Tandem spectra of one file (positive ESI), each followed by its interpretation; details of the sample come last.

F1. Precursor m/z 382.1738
strong (>30%): 285.1210 [C14H18N2NaO3+ (loss of C5H7NO)] 382.1746 [precursor]
medium (5-30%): 138.0527 [C5H9NNaO2+] 188.0685 [C9H11NNaO2+ (loss of C10H14N2O2)] 198.0529 [C10H9NNaO2+ (loss of C9H16N2O2)] 269.0906 [C13H14N2NaO3+ (loss of C6H11NO)]
weak (<5%): 84.0809 172.0405 244.1657 251.0816 267.1108 [C14H16N2NaO2+ (loss of C5H9NO2)]
-> [M+Na]+ of C19H25N3O4; probably Pro-Phe-Pro, O=C(NC(Cc1ccccc1)C(=O)N1CCCC1C(=O)O)C1CCCN1 or a near isomer. Likely class: Polypeptides. (p = 0.71). It comes off at 2.3 min.
Chance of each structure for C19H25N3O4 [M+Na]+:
Pro-Phe-Pro, O=C(NC(Cc1ccccc1)C(=O)N1CCCC1C(=O)O)C1CCCN1: 0.71
Phe-Pro-Pro, NC(Cc1ccccc1)C(=O)N1CCCC1C(=O)N1CCCC1C(=O)O: 0.06
something else: 0.23

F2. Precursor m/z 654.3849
strong (>30%): 427.2552 [C20H35N4O6+]
medium (5-30%): 86.0965 [C5H12N+] 98.0601 [C5H8NO+] 126.0550 [C6H8NO2+] 183.1492 [C10H19N2O+] 195.1128 [C10H15N2O2+] 200.1393 [C9H18N3O2+] 211.1441 [C11H19N2O2+] 228.1342 [C10H18N3O3+] 308.1964 [C16H26N3O3+] 312.1917 [C15H26N3O4+] 330.2022 [C15H28N3O5+]
weak (<5%): 167.1180 183.1137 215.1395 233.1497 [C10H21N2O4+] 325.1877 [C15H25N4O4+]
-> Tentatively CCC(C)C(NC(=O)C(N)CC(N)=O)C(=O)N1CCCC1C(=O)N1CCCC1C(=O)NC(CC(C)C)C(=O)NC(C(=O)O)C(C)O or a related isomer (C30H51N7O9, [M+H]+). Likely class: Polypeptides. (p = 0.51). It comes off at 2.4 min.
Chance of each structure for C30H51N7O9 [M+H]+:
CCC(C)C(NC(=O)C(N)CC(N)=O)C(=O)N1CCCC1C(=O)N1CCCC1C(=O)NC(CC(C)C)C(=O)NC(C(=O)O)C(C)O: 0.51
CC(C)CC(NC(=O)C1CCCN1C(=O)C1CCCN1C(=O)C(CC(C)C)NC(=O)C(N)CC(N)=O)C(=O)NC(C(=O)O)C(C)O: 0.06
CCC(C)C(NC(=O)C1CCCN1C(=O)C1CCCN1C(=O)C(NC(=O)C(N)CC(N)=O)C(C)CC)C(=O)NC(C(=O)O)C(C)O (in silico): 0.03
something else: 0.40

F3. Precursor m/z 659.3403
strong (>30%): 245.1124 [C10H17N2O5+]
medium (5-30%): 217.1338 [C13H17N2O+] 268.1653 [C13H22N3O3+] 489.2346 [C24H33N4O7+ (loss of C8H14N2O2)]
weak (<5%): 120.0809 [C8H10N+] 171.1129 387.2399 392.1818 415.2347
-> [M+H]+ of C32H46N6O9; probably CC(NC(=O)C(N)C(C)C)C(=O)N1CCCC1C(=O)NC(Cc1ccccc1)C(=O)N1CCCC1C(=O)NC(CCC(=O)O)C(=O)O or a near isomer. Likely class: Carboxylic acids and derivatives. (p = 0.79). It comes off at 2.4 min.
Chance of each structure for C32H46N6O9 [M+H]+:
CC(NC(=O)C(N)C(C)C)C(=O)N1CCCC1C(=O)NC(Cc1ccccc1)C(=O)N1CCCC1C(=O)NC(CCC(=O)O)C(=O)O: 0.79
something else: 0.21

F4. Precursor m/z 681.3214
strong (>30%): 681.3225 [precursor]
medium (5-30%): 308.1589 [C13H23N3NaO4+] 409.2210 455.2266 552.2799 [C27H39N5NaO6+ (loss of C5H7NO3)]
weak (<5%): 86.0967 285.1194 [C11H17N4O5+] 314.7454 382.1760 437.2181 635.3171 663.3038
-> Tentatively CC(NC(=O)C(N)C(C)C)C(=O)N1CCCC1C(=O)NC(Cc1ccccc1)C(=O)N1CCCC1C(=O)NC(CCC(=O)O)C(=O)O or a related isomer (C32H46N6O9, [M+Na]+). (p = 0.51). It comes off at 2.4 min.
Chance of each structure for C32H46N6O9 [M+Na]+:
CC(NC(=O)C(N)C(C)C)C(=O)N1CCCC1C(=O)NC(Cc1ccccc1)C(=O)N1CCCC1C(=O)NC(CCC(=O)O)C(=O)O: 0.35
something else: 0.65

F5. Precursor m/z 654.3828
strong (>30%): 427.2555 [C20H35N4O6+]
medium (5-30%): 86.0966 [C5H12N+] 98.0601 [C5H8NO+] 126.0550 [C6H8NO2+] 183.1493 [C10H19N2O+] 195.1128 [C10H15N2O2+] 200.1394 [C9H18N3O2+] 211.1442 [C11H19N2O2+] 308.1965 [C16H26N3O3+] 312.1917 [C15H26N3O4+] 330.2024 [C15H28N3O5+]
weak (<5%): 167.1180 228.1346 [C10H18N3O3+] 229.1550 233.1498 [C10H21N2O4+] 325.1876 [C15H25N4O4+] 326.2070
-> Tentatively CCC(C)C(NC(=O)C(N)CC(N)=O)C(=O)N1CCCC1C(=O)N1CCCC1C(=O)NC(CC(C)C)C(=O)NC(C(=O)O)C(C)O or a related isomer (C30H51N7O9, [M+H]+). (p = 0.51). It comes off at 2.4 min.
Chance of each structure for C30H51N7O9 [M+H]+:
CCC(C)C(NC(=O)C(N)CC(N)=O)C(=O)N1CCCC1C(=O)N1CCCC1C(=O)NC(CC(C)C)C(=O)NC(C(=O)O)C(C)O: 0.51
CC(C)CC(NC(=O)C1CCCN1C(=O)C1CCCN1C(=O)C(CC(C)C)NC(=O)C(N)CC(N)=O)C(=O)NC(C(=O)O)C(C)O: 0.06
CCC(C)C(NC(=O)C1CCCN1C(=O)C1CCCN1C(=O)C(NC(=O)C(N)CC(N)=O)C(C)CC)C(=O)NC(C(=O)O)C(C)O (in silico): 0.03
something else: 0.40

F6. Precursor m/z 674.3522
strong (>30%): 120.0808 [C8H10N+] 217.1338 [C13H17N2O+] 226.1188 [C10H16N3O3+] 245.1284 [C14H17N2O2+] 430.2298 [C18H32N5O7+] 527.2828 [C23H39N6O8+ (loss of C9H9NO)] 674.3509 [precursor]
medium (5-30%): 84.0447 [C4H6NO+] 98.0600 [C5H8NO+] 101.0711 [C4H9N2O+] 115.0867 [C5H11N2O+] 118.0865 [C5H12NO2+] 126.0551 [C6H8NO2+] 195.1126 [C10H15N2O2+] 198.0880 [C8H12N3O3+] 198.1237 [C9H16N3O2+] 313.1523 315.1654 323.1737 342.1823 [C19H24N3O3+] 412.2175 [C18H30N5O6+] 413.2046 470.2430 [C29H32N3O3+] 557.2695
weak (<5%): 305.1612 428.2130 539.2610
-> [M+H]+ of C32H47N7O9; probably CC(C)C(NC(=O)C(CO)NC(=O)C(CCC(N)=O)NC(=O)C1CCCN1C(=O)C1CCCN1C(=O)C(N)Cc1ccccc1)C(=O)O or a near isomer. Likely class: Polypeptides. (p = 0.75). It comes off at 2.4 min.
Chance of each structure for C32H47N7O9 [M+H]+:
CC(C)C(NC(=O)C(CO)NC(=O)C(CCC(N)=O)NC(=O)C1CCCN1C(=O)C1CCCN1C(=O)C(N)Cc1ccccc1)C(=O)O: 0.75
something else: 0.25

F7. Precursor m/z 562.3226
strong (>30%): 562.3217 [precursor]
medium (5-30%): 229.1549 [C11H21N2O3+] 348.1897 [C16H27N3NaO4+] 415.2684 461.2736 [C22H38N4NaO5+ (loss of C4H7NO2)] 500.3211 [C25H43N5NaO4+ (loss of CH2O3)]
weak (<5%): 86.0965 [C5H12N+] 104.0529 120.0810 138.0527 [C5H9NNaO2+] 185.0925 [C8H13N2O3+] 251.1364 [C11H20N2NaO3+] 302.1832 316.1327 387.2369 443.2637 449.2379 518.2941 [C24H41N5NaO6+ (loss of C2H4O)] 544.3097 [C26H43N5NaO6+ (loss of H2O)]
-> Tentatively CCC(C)C(N)C(=O)N1CCCC1C(=O)N1CCCC1C(=O)NC(CC(C)C)C(=O)NC(C(=O)O)C(C)O or a related isomer (C26H45N5O7, [M+Na]+). Likely class: Polypeptides. (p = 0.52). It comes off at 2.4 min.
Chance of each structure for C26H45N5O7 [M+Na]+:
CCC(C)C(N)C(=O)N1CCCC1C(=O)N1CCCC1C(=O)NC(CC(C)C)C(=O)NC(C(=O)O)C(C)O: 0.26
CCC(C)C(N)C(=O)N1CCCC1C(=O)N1CCCC1C(=O)NC(C(=O)NC(C(=O)O)C(C)O)C(C)CC (in silico): 0.05
CC(C)CC(N)C(=O)N1CCCC1C(=O)N1CCCC1C(=O)NC(CC(C)C)C(=O)NC(C(=O)O)C(C)O (in silico): 0.03
CCC(C)C(NC(=O)C1CCCN1C(=O)C1CCCN1C(=O)C(N)CC(C)C)C(=O)NC(C(=O)O)C(C)O (in silico): 0.03
something else: 0.63

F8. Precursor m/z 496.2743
strong (>30%): 155.0816 [C7H11N2O2+] 183.1492 [C10H19N2O+] 266.1136 [C12H16N3O4+] 351.2030 [C17H27N4O4+ (loss of C6H11NO3)]
medium (5-30%): 86.0967 [C5H12N+] 127.0867 [C6H11N2O+] 183.0764 [C8H11N2O3+] 211.1444 [C11H19N2O2+] 240.1703 [C12H22N3O2+] 252.1347 [C12H18N3O3+] 268.1656 [C13H22N3O3+] 337.2242 [C17H29N4O3+ (loss of C6H9NO4)] 342.2398 [C17H32N3O4+ (loss of C6H6N2O3)] 365.2187 [C18H29N4O4+ (loss of C5H9NO3)] 379.1985 [C18H27N4O5+ (loss of C5H11NO2)]
weak (<5%): 238.1191 328.2218 452.1995
-> Ion C23H38N5O7+, likely [M+H]+ of C23H37N5O7; structure open. Likely class: Polypeptides. A better scan would help confirm this. (p = 0.86). It comes off at 2.4 min.
Chance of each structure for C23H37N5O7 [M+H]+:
CCC(C)C(NC(=O)C1CCCN1C(=O)CNC(=O)C1CCC(=O)N1)C(=O)NC(C(=O)O)C(C)C (in silico): 0.12
CC(C)CC(NC(=O)C1CCCN1C(=O)CNC(=O)C1CCC(=O)N1)C(=O)NC(C(=O)O)C(C)C (in silico): 0.03
something else: 0.85

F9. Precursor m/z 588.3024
strong (>30%): 166.0864 [C9H12NO2+] 169.1336 [C9H17N2O+] 197.1285 [C10H17N2O2+] 263.1389 [C14H19N2O3+] 326.1711 [C15H24N3O5+]
medium (5-30%): 120.0808 [C8H10N+] 181.0972 [C9H13N2O2+] 209.0922 [C10H13N2O3+] 374.1714 [C19H24N3O5+] 392.1821 [C19H26N3O6+ (loss of C10H16N2O2)] 588.3029 [precursor]
-> [M+H]+ of C29H41N5O8; probably CC(C)C(NC(=O)C1CCCN1)C(=O)NC(CCC(=O)O)C(=O)N1CCCC1C(=O)NC(Cc1ccccc1)C(=O)O or a near isomer. Likely class: Polypeptides. (p = 0.79). It comes off at 2.4 min.
Chance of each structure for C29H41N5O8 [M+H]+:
CC(C)C(NC(=O)C1CCCN1)C(=O)NC(CCC(=O)O)C(=O)N1CCCC1C(=O)NC(Cc1ccccc1)C(=O)O: 0.79
something else: 0.21

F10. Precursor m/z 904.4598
strong (>30%): 886.4525 [C42H64N9O10S+ (loss of H2O)] 887.4317 [C42H63N8O11S+ (loss of NH3)] 904.4608 [precursor]
medium (5-30%): 292.1258 333.1895 612.3148 628.3470 656.3406 683.3873 727.4078 755.4033 756.3881
weak (<5%): 94.0353 328.2192 409.7032 566.2600 597.4518
-> Ion formula probably C42H66N9O11S+. A better scan would help confirm this. (p = 0.74). It comes off at 2.5 min.

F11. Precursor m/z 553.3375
strong (>30%): 229.1549 [C11H21N2O3+] 326.2075 [C16H28N3O4+]
medium (5-30%): 86.0965 [C5H12N+] 200.1394 [C9H18N3O2+]
weak (<5%): 98.0603 126.0550 [C6H8NO2+] 195.1129 228.1343 325.1871
-> Tentatively CCC(C)C(NC(=O)C(N)CC(N)=O)C(=O)N1CCCC1C(=O)N1CCCC1C(=O)NC(CC(C)C)C(=O)O or a related isomer (C26H44N6O7, [M+H]+). Likely class: Polypeptides. (p = 0.53). It comes off at 2.5 min.
Chance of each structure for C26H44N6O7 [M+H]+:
CCC(C)C(NC(=O)C(N)CC(N)=O)C(=O)N1CCCC1C(=O)N1CCCC1C(=O)NC(CC(C)C)C(=O)O: 0.30
CCC(C)C(NC(=O)C1CCCN1C(=O)C1CCCN1C(=O)C(NC(=O)C(N)CC(N)=O)C(C)CC)C(=O)O (in silico): 0.10
something else: 0.60

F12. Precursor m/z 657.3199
strong (>30%): 657.3217 [precursor]
medium (5-30%): 429.2618 459.2201 556.2734 [C26H39N5NaO7+ (loss of C4H7NO2)] 595.3219 [C29H44N6NaO6+ (loss of CH2O3)] 639.3109 [C30H44N6NaO8+ (loss of H2O)]
weak (<5%): 86.0966 [C5H12N+] 94.9985 138.0531 [C5H9NNaO2+] 144.9760 183.1492 [C10H19N2O+] 200.1399 [C9H18N3O2+] 211.1454 274.1534 [C13H21N3NaO2+] 303.2292 316.1623 362.1653 [C11H25N5NaO7+] 428.2565 [C27H35NNaO2+] 430.2623 [C17H37N5NaO6+] 613.2935 [C28H42N6NaO8+ (loss of C2H4O)]
-> Ion C30H46N6NaO9+, likely [M+Na]+ of C30H46N6O9; structure open. A better scan would help confirm this. (p = 0.71). It comes off at 2.5 min.

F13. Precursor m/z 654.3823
strong (>30%): 427.2555 [C20H35N4O6+]
medium (5-30%): 86.0966 [C5H12N+] 98.0601 [C5H8NO+] 126.0550 [C6H8NO2+] 183.1493 [C10H19N2O+] 195.1130 [C10H15N2O2+] 200.1394 [C9H18N3O2+] 211.1443 [C11H19N2O2+] 308.1966 [C16H26N3O3+] 312.1917 [C15H26N3O4+] 330.2024 [C15H28N3O5+]
weak (<5%): 228.1347 [C10H18N3O3+] 233.1498 [C10H21N2O4+] 325.1872
-> Tentatively CCC(C)C(NC(=O)C(N)CC(N)=O)C(=O)N1CCCC1C(=O)N1CCCC1C(=O)NC(CC(C)C)C(=O)NC(C(=O)O)C(C)O or a related isomer (C30H51N7O9, [M+H]+). Likely class: Polypeptides. (p = 0.51). It comes off at 2.5 min.
Chance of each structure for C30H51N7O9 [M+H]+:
CCC(C)C(NC(=O)C(N)CC(N)=O)C(=O)N1CCCC1C(=O)N1CCCC1C(=O)NC(CC(C)C)C(=O)NC(C(=O)O)C(C)O: 0.51
CC(C)CC(NC(=O)C1CCCN1C(=O)C1CCCN1C(=O)C(CC(C)C)NC(=O)C(N)CC(N)=O)C(=O)NC(C(=O)O)C(C)O: 0.06
CCC(C)C(NC(=O)C1CCCN1C(=O)C1CCCN1C(=O)C(NC(=O)C(N)CC(N)=O)C(C)CC)C(=O)NC(C(=O)O)C(C)O (in silico): 0.03
something else: 0.40

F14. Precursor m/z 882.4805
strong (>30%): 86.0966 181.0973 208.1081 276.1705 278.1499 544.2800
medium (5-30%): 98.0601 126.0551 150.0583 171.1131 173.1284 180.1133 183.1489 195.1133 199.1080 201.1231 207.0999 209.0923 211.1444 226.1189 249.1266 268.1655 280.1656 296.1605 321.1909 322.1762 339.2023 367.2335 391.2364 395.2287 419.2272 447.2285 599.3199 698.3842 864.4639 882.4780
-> Small ions: 173.1284 C8H17N2O2+, 171.1131 C8H15N2O2+, 126.0551 C6H8NO2+, 98.0601 C5H8NO+, 86.0966 C5H12N+. Commonly read as 86.0966 (leucine or isoleucine immonium), though other structures fit. It comes off at 2.5 min.

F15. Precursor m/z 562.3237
strong (>30%): 562.3227 [precursor]
medium (5-30%): 229.1548 [C11H21N2O3+] 348.1907 415.2682 461.2736 [C22H38N4NaO5+ (loss of C4H7NO2)] 500.3208 [C25H43N5NaO4+ (loss of CH2O3)]
weak (<5%): 86.0967 [C5H12N+] 207.1133 [C11H15N2O2+] 233.1274 235.1071 [C12H15N2O3+] 251.1372 [C11H20N2NaO3+] 302.1829 306.1088 348.3999 443.2607 518.2977 544.3120 [C26H43N5NaO6+ (loss of H2O)]
-> Tentatively CCC(C)C(N)C(=O)N1CCCC1C(=O)N1CCCC1C(=O)NC(CC(C)C)C(=O)NC(C(=O)O)C(C)O or a related isomer (C26H45N5O7, [M+Na]+). Likely class: Polypeptides. (p = 0.52). It comes off at 2.5 min.
Chance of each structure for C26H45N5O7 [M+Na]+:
CCC(C)C(N)C(=O)N1CCCC1C(=O)N1CCCC1C(=O)NC(CC(C)C)C(=O)NC(C(=O)O)C(C)O: 0.26
CCC(C)C(N)C(=O)N1CCCC1C(=O)N1CCCC1C(=O)NC(C(=O)NC(C(=O)O)C(C)O)C(C)CC (in silico): 0.05
CC(C)CC(N)C(=O)N1CCCC1C(=O)N1CCCC1C(=O)NC(CC(C)C)C(=O)NC(C(=O)O)C(C)O (in silico): 0.03
CCC(C)C(NC(=O)C1CCCN1C(=O)C1CCCN1C(=O)C(N)CC(C)C)C(=O)NC(C(=O)O)C(C)O (in silico): 0.03
something else: 0.63

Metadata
Listed for the study as a whole: Pseudomonas, Bacillus
MS platform: Q Exactive
Preparation in this study: Agar sections from petri dish cultures on LB; UHPLC C18 Kinetex column, water/acetonitrile with 0.1% formic acid gradient; Q Exactive positive mode data-dependent MS/MS.
Time: 96 h
Medium: LB agar
Title: Pseud Bac timecourse 2
Accession: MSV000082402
